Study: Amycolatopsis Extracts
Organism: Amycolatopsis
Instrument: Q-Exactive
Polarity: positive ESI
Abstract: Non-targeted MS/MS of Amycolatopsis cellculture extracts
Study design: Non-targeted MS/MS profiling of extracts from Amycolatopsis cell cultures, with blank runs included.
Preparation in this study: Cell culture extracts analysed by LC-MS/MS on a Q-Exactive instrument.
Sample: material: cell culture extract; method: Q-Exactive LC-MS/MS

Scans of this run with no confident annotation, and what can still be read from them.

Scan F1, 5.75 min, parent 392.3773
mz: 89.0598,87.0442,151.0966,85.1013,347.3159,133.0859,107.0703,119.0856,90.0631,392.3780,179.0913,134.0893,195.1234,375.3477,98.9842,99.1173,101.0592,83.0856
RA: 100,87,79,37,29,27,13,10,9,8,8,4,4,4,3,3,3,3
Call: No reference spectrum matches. No confident formula. Low-mass fragments fit 119.0856 C9H11+, 107.0703 C4H11O3+, 89.0598 C4H9O2+, 87.0442 C4H7O2+, 85.1013 C6H13+.

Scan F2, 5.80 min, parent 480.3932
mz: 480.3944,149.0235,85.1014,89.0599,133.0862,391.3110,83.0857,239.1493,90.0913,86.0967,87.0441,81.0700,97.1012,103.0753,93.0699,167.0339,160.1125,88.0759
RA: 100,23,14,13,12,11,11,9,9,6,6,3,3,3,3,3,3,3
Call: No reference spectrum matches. No confident formula. Low-mass fragments fit 160.1125 C11H14N+, 133.0862 C6H13O3+, 97.1012 C7H13+, 93.0699 C7H9+, 90.0913 C4H12NO+, 89.0599 C4H9O2+, 88.0759 C4H10NO+, 87.0441 C4H7O2+, 86.0967 C5H12N+, 85.1014 C6H13+, 83.0857 C6H11+, 81.0700 C6H9+.

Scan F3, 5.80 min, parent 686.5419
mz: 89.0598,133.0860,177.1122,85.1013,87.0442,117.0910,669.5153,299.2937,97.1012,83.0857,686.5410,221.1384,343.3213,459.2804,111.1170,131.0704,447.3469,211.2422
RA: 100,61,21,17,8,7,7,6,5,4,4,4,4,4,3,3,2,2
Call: [M+NH4]+ of C35H72O11; a weak lead is CCCCCCCCCCCCCCCOCCOCCOCCOCCOCCOCCOCCOCCOCCOCCO or something close to it. Class: Organooxygen compounds.
Assigned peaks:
- m/z 686.5410 C35H76NO11+ (precursor)
- m/z 669.5153 C35H73O11+ (loss of NH3)
- m/z 299.2937 C19H39O2+
- m/z 221.1384 C10H21O5+
- m/z 177.1122 C8H17O4+
- m/z 133.0860 C6H13O3+
- m/z 117.0910 C6H13O2+
- m/z 97.1012 C7H13+
- m/z 89.0598 C4H9O2+
- m/z 87.0442 C4H7O2+
- m/z 85.1013 C6H13+
- m/z 83.0857 C6H11+
Structure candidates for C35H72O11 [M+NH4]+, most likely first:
- CCCCCCCCCCCCCCCOCCOCCOCCOCCOCCOCCOCCOCCOCCOCCO, p=40%
- something else, p=60%

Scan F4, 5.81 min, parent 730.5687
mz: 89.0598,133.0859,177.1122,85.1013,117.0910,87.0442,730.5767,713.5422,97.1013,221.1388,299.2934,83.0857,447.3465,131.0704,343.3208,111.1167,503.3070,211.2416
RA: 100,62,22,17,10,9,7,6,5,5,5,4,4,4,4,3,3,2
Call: [M+NH4]+ of C37H76O12; a weak lead is CCCCCCCCCCCCCCCOCCOCCOCCOCCOCCOCCOCCOCCOCCOCCOCCO or something close to it. Class: Organooxygen compounds.
Assigned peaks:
- m/z 730.5767 C37H80NO12+ (precursor)
- m/z 713.5422 C37H77O12+ (loss of NH3)
- m/z 299.2934 C19H39O2+
- m/z 221.1388 C10H21O5+
- m/z 177.1122 C8H17O4+
- m/z 133.0859 C6H13O3+
- m/z 117.0910 C6H13O2+
- m/z 97.1013 C7H13+
- m/z 89.0598 C4H9O2+
- m/z 87.0442 C4H7O2+
- m/z 85.1013 C6H13+
- m/z 83.0857 C6H11+
Structure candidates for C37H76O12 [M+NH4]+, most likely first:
- CCCCCCCCCCCCCCCOCCOCCOCCOCCOCCOCCOCCOCCOCCOCCOCCO, p=41%
- something else, p=59%

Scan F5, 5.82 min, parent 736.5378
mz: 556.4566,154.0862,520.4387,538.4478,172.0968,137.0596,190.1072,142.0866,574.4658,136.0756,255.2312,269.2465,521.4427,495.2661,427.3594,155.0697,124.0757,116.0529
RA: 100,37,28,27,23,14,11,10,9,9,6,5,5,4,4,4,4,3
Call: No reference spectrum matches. Formula candidates: C42H74NO9+ (92% of fragment height). The first would be C42H73NO9 as [M+H]+. Under C42H74NO9+: assigned ions: 574.4658 C32H64NO7+, 556.4566 C32H62NO6+, 538.4478 C32H60NO5+, 520.4387 C32H58NO4+, 427.3594 C29H47O2+, 269.2465 C17H33O2+, 255.2312 C16H31O2+, 190.1072 C8H16NO4+, 172.0968 C8H14NO3+, 155.0697 C8H11O3+, 154.0862 C8H12NO2+, 142.0866 C7H12NO2+, 137.0596 C8H9O2+, 136.0756 C8H10NO+.

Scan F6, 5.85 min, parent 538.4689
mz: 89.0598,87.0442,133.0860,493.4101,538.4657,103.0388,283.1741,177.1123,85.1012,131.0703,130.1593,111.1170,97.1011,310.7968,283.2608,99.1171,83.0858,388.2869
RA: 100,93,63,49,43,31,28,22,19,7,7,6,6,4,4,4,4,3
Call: C29H64NO7+; most likely C29H60O7 as [M+NH4]+. No structure assigned. A better scan would help confirm this.
Assigned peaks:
- m/z 538.4657 C29H64NO7+ (precursor)
- m/z 493.4101 C27H57O7+ (loss of C2H7N)
- m/z 283.1741 C12H27O7+
- m/z 131.0703 C6H11O3+
- m/z 111.1170 C8H15+
- m/z 103.0388 C4H7O3+
- m/z 97.1011 C7H13+
- m/z 87.0442 C4H7O2+
- m/z 85.1012 C6H13+
Structure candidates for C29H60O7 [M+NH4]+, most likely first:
- CCCCCCCCCCCCCCOCC(C)OCC(C)OCC(C)OCCOCCOCCO, p=29%
- CCCCCCCCCCCCCCCOCC(C)OCC(C)OCCOCCOCCOCCO, p=3%
- something else, p=68%

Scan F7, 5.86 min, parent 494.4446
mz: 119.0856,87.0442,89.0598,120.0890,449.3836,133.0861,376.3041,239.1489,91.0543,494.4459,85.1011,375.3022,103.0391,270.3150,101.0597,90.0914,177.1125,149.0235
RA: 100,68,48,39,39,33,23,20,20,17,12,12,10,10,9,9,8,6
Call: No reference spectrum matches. No confident formula. Low-mass fragments fit 133.0861 C6H13O3+, 119.0856 C9H11+, 103.0391 C4H7O3+, 91.0543 C7H7+, 90.0914 C4H12NO+, 89.0598 C4H9O2+, 87.0442 C4H7O2+, 85.1011 C6H13+.

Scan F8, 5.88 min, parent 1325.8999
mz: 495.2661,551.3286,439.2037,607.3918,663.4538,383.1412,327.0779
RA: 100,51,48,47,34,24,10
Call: Likely Tris(2,4-di-tert-butylphenyl)phosphate, CC(C)(C)c1ccc(OP(=O)(Oc2ccc(C(C)(C)C)cc2C(C)(C)C)Oc2ccc(C(C)(C)C)cc2C(C)(C)C)c(C(C)(C)C)c1 (C42H63O4P, [2M+H]+). Another ion of the same compound would help confirm this.
Assigned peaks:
- m/z 383.1412 C22H24O4P+
- m/z 327.0779 C18H16O4P+
